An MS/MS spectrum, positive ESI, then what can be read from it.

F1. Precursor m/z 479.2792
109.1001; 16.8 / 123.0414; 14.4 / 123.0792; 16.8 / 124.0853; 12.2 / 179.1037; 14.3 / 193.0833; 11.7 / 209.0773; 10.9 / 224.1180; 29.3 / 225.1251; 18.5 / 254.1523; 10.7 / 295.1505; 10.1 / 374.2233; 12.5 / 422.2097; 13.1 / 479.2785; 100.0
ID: No confident match or formula. Retention 661 s.

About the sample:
Source given for the study: food metagenome
Instrument: maXis
Study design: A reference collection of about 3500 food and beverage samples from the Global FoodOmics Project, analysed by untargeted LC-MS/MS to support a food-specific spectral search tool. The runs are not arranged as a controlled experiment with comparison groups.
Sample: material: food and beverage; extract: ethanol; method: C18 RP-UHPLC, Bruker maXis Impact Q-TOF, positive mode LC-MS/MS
Dataset: Global Foodomics dataset 3500
